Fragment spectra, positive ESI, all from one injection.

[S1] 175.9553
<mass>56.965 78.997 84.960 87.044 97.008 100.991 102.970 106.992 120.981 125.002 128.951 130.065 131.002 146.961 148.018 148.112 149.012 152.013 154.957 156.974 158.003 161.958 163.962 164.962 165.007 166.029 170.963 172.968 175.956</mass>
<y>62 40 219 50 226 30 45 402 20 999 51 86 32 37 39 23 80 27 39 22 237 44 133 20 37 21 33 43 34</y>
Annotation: Unknown. Retention 0.3 min.

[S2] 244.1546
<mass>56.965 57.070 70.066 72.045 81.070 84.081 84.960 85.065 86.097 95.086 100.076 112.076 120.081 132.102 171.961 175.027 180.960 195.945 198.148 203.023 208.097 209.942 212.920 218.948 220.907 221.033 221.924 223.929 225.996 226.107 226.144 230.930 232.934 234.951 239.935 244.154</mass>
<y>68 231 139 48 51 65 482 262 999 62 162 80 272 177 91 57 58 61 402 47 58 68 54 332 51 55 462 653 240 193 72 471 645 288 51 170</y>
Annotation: Ion formula C12H22NO4+; adduct and structure open. Some main peaks are unassigned, so the spectrum may be mixed. Retention 3.3 min.

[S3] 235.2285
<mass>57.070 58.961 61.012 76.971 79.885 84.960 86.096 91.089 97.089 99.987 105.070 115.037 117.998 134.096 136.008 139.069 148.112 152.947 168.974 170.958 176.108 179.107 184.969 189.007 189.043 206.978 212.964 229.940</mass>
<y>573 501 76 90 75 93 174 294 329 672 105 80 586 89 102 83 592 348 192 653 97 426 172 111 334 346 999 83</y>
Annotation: No confident match or formula. Retention 6.2 min.

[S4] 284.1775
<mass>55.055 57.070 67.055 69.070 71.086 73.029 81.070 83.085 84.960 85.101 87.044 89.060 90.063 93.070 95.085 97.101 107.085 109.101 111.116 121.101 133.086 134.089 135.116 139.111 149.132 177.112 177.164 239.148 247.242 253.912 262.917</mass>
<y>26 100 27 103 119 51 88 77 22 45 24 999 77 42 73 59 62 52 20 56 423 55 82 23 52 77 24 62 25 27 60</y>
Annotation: Tentatively Hexaethylene glycol, OCCOCCOCCOCCOCCOCCO or a related isomer (C12H26O7, [M+H]+). What was isolated is the M+1 isotope of that ion. Retention 6.2 min.

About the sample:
Instrument: Q Exactive
Study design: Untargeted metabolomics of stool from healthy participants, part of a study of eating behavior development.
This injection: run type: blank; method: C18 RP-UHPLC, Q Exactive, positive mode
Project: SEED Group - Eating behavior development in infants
Keywords: Metabolomics
